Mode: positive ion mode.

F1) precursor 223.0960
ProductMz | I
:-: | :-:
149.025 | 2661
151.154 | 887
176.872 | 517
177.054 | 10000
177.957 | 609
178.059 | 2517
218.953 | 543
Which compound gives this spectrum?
Likely Diethyl phthalate, CCOC(=O)c1ccccc1C(=O)OCC (C12H14O4, [M+H]+). This scan alone may not settle the call. Estimated probability 0.75. Observed at 285 s.
Fragment ions: m/z 177.054 C10H9O3+ loss of C2H6O
Ranked candidates for C12H14O4 [M+H]+: Diethyl phthalate, CCOC(=O)c1ccccc1C(=O)OCC (0.75) | 3,3-diethoxy-2-benzofuran-1-one, CCOC1(OCC)OC(=O)c2ccccc21 (0.06) | something else (0.19)

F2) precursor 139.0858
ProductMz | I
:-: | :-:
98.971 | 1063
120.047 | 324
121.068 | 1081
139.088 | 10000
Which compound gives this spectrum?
Ion formula probably C7H11N2O+. Observed at 292 s.

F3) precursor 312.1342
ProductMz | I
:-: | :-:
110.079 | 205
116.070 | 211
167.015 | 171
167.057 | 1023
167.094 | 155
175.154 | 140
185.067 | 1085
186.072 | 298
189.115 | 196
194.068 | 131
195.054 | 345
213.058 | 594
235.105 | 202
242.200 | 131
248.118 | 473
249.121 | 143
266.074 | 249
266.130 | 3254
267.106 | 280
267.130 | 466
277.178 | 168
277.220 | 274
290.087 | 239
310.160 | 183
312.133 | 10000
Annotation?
Likely formula C17H17N3O3 ([M+H]+, ion C17H18N3O3+). Estimated probability 0.84. Observed at 298 s.
Fragment ions: m/z 312.133 C17H18N3O3+ (precursor) | m/z 266.130 C16H16N3O+ loss of CH2O2 | m/z 248.118 C16H14N3+ loss of CH2O2 + H2O | m/z 235.105 C12H15N2O3+ loss of C5H3N | m/z 195.054 C12H7N2O+ loss of C5H11NO2 | m/z 116.070 C5H10NO2+ loss of C12H8N2O
Ranked candidates for C17H17N3O3 [M+H]+: CC(C)C(NC(=O)c1nccc2c1[nH]c1ccccc12)C(=O)O (in silico) (0.09) | CC(C)C(NC(=O)c1cc2c(cn1)[nH]c1ccccc12)C(=O)O (0.05) | something else (0.86)

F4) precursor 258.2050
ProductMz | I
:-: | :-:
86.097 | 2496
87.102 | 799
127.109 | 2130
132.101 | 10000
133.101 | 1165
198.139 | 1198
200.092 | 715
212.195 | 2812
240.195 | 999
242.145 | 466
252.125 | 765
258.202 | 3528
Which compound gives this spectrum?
Likely formula C14H27NO3 ([M+H]+, ion C14H28NO3+). This scan alone may not settle the call. Estimated probability 0.86. Observed at 298 s.
Fragment ions: m/z 240.195 C14H26NO2+ loss of H2O | m/z 133.101 C10H13+ loss of C4H15NO3 | m/z 132.101 C6H14NO2+ loss of C8H14O | m/z 86.097 C5H12N+ loss of C9H16O3

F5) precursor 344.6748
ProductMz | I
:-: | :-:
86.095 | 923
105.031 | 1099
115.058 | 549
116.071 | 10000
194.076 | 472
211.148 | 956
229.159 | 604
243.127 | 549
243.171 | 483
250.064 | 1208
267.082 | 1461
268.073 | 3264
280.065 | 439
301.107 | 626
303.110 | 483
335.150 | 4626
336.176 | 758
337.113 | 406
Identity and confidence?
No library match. Formula: undetermined. By mass alone: 116.071 C5H10NO2+, 86.095 C5H12N+. Observed at 299 s.

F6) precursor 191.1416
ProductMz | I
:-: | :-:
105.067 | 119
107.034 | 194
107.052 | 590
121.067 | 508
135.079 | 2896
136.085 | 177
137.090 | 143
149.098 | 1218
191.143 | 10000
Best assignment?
Ion formula C13H19O+; adduct and structure open. This scan alone may not settle the call. Estimated probability 0.97. Observed at 301 s.
Fragment ions: m/z 191.143 C13H19O+ (precursor) | m/z 149.098 C10H13O+ loss of C3H6 | m/z 135.079 C9H11O+ loss of C4H8

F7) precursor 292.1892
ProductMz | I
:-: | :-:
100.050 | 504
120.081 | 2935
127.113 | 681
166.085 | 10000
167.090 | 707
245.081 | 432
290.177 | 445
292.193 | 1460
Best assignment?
Tentatively Phe-C8:0, CCCCCCCC(=O)NC(Cc1ccccc1)C(=O)O (C17H25NO3, [M+H]+). Class: Carboxylic acids and derivatives. Estimated probability 0.53. Observed at 304 s.
Fragment ions: m/z 292.193 C17H26NO3+ (precursor) | m/z 166.085 C9H12NO2+ loss of C8H14O | m/z 127.113 C8H15O+ loss of C9H11NO2 | m/z 120.081 C8H10N+ loss of C9H16O3
Ranked candidates for C17H25NO3 [M+H]+: Phe-C8:0, CCCCCCCC(=O)NC(Cc1ccccc1)C(=O)O (0.53) | something else (0.47)

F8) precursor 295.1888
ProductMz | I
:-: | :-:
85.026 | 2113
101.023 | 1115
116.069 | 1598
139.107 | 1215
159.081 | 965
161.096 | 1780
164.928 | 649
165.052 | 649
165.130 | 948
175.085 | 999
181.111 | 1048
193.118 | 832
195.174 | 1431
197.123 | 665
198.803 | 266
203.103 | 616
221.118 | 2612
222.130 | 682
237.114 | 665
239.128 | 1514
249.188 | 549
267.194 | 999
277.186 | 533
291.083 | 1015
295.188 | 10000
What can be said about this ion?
Ion formula probably C17H27O4+. Observed at 309 s.

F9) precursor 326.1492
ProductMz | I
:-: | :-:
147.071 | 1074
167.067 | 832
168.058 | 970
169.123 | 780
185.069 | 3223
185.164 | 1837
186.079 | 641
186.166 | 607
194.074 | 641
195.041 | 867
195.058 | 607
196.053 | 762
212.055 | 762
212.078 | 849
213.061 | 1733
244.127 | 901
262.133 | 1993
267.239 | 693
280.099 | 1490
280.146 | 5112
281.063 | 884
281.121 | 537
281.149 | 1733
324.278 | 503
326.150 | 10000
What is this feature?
Ion formula probably C18H20N3O3+. Estimated probability 0.61. Observed at 319 s.
Fragment ions: m/z 326.150 C18H20N3O3+ (precursor) | m/z 280.146 C17H18N3O+ loss of CH2O2 | m/z 280.099 C17H14NO3+ loss of CH6N2 | m/z 262.133 C17H16N3+ loss of CH2O2 + H2O | m/z 185.069 C11H9N2O+ loss of C7H11NO2

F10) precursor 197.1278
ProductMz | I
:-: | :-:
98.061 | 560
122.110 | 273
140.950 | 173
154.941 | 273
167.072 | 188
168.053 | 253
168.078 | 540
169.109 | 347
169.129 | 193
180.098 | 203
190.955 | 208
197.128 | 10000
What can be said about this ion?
Ion formula probably C10H17N2O2+. Observed at 324 s.

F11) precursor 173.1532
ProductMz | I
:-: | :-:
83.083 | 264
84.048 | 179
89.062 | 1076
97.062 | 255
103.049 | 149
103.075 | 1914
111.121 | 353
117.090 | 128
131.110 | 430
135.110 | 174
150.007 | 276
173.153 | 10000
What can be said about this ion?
Ion formula C10H21O2+; adduct and structure open. This scan alone may not settle the call. Observed at 330 s.

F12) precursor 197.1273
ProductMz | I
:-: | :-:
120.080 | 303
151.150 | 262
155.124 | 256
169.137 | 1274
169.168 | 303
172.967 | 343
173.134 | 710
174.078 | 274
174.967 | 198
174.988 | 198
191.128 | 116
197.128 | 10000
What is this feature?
Ion formula C10H17N2O2+; adduct and structure open. This scan alone may not settle the call. Observed at 332 s.

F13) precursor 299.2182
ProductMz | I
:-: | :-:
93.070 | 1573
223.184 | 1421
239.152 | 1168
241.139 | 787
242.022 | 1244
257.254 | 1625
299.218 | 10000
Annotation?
Ion formula C15H32NaO4+; adduct and structure open. This ion alone may not settle the call. Observed at 333 s.

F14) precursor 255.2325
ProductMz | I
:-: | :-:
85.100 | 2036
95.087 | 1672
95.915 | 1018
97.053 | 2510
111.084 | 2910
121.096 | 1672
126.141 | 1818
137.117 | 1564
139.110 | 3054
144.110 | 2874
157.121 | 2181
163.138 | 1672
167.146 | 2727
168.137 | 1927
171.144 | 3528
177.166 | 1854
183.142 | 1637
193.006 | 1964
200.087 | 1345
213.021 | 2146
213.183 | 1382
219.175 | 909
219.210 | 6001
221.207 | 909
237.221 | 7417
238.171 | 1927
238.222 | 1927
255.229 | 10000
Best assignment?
Likely formula C16H30O2 ([M+H]+, ion C16H31O2+). Observed at 344 s.

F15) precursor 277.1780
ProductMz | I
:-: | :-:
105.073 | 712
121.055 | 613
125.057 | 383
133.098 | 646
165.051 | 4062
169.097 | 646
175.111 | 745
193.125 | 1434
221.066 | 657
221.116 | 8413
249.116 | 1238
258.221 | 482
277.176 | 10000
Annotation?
Ion formula probably C17H25O3+. Estimated probability 0.79. Observed at 344 s.
Fragment ions: m/z 277.176 C17H25O3+ (precursor) | m/z 221.116 C13H17O3+ loss of C4H8 | m/z 175.111 C12H15O+ loss of C5H10O2

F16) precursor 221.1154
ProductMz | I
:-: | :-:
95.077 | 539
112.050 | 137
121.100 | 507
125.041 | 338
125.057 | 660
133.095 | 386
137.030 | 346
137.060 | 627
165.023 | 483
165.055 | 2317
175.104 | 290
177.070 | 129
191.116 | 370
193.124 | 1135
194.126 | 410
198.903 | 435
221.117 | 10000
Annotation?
Likely formula C13H16O3 ([M+H]+, ion C13H17O3+). This scan alone may not settle the call. Estimated probability 0.89. Observed at 344 s.
Fragment ions: m/z 221.117 C13H17O3+ (precursor) | m/z 193.124 C12H17O2+ loss of CO | m/z 165.055 C9H9O3+ loss of C4H8 | m/z 137.060 C8H9O2+ loss of C5H8O | m/z 121.100 C9H13+ loss of C4H4O3
Ranked candidates for C13H16O3 [M+H]+: 8-methoxy-2,2-dimethyl-3,4-dihydrochromene-6-carbaldehyde, COc1cc(C=O)cc2c1OC(C)(C)CC2 (0.18) | 7-methoxy-2,2-dimethyl-3,4-dihydrochromene-6-carbaldehyde, COc1cc2c(cc1C=O)CCC(C)(C)O2 (0.03) | 2-hydroxy-4-methoxy-5-(2-methylbut-3-en-2-yl)benzaldehyde, C=CC(C)(C)c1cc(C=O)c(O)cc1OC (0.03) | something else (0.76)

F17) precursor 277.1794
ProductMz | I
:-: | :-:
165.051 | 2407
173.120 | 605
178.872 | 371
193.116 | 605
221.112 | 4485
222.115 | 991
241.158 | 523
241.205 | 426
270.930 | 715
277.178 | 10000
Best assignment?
Ion formula probably C17H25O3+. This scan alone may not settle the call. Observed at 345 s.

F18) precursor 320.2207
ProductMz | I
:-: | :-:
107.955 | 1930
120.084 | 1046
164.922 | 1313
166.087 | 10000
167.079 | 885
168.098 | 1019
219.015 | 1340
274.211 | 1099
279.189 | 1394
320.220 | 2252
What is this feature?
Tentatively Phe-C10:0, CCCCCCCCCC(=O)NC(Cc1ccccc1)C(=O)O (C19H29NO3, [M+H]+). Class: Carboxylic acids and derivatives. Estimated probability 0.57. Observed at 345 s.
Fragment ions: m/z 320.220 C19H30NO3+ (precursor) | m/z 166.087 C9H12NO2+ loss of C10H18O
Ranked candidates for C19H29NO3 [M+H]+: Phe-C10:0, CCCCCCCCCC(=O)NC(Cc1ccccc1)C(=O)O (0.57) | something else (0.43)

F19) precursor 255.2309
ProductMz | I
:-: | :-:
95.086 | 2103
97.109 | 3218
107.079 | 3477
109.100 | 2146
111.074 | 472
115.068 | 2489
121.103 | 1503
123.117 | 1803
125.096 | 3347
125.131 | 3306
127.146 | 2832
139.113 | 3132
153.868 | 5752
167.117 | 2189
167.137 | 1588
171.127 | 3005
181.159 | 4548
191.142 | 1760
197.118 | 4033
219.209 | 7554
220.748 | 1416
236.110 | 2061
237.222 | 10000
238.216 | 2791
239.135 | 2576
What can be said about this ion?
Likely formula C16H30O2 ([M+H]+, ion C16H31O2+). Estimated probability 0.81. Observed at 346 s.
Fragment ions: m/z 237.222 C16H29O+ loss of H2O | m/z 219.209 C16H27+ loss of 2 H2O | m/z 181.159 C12H21O+ loss of C4H10O | m/z 139.113 C9H15O+ loss of C7H16O | m/z 127.146 C9H19+ loss of C7H12O2 | m/z 125.131 C9H17+ loss of C7H14O2 | m/z 125.096 C8H13O+ loss of C8H18O | m/z 123.117 C9H15+ loss of C7H16O2 | m/z 109.100 C8H13+ loss of C8H18O2 | m/z 95.086 C7H11+ loss of C9H20O2
Ranked candidates for C16H30O2 [M+H]+: 5-Dodecyldihydro-2(3H)-furanone, CCCCCCCCCCCCC1CCC(=O)O1 (0.15) | something else (0.85)

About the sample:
Sample origin: Staphylococcus epidermidis
Mass spectrometer: maXis
Extract: methanol
Setting: healthy human skin isolate
Material: bacterial culture supernatant extract
Medium: Tryptic Soy Broth
Study: Staphylococcus healthy skin isolates
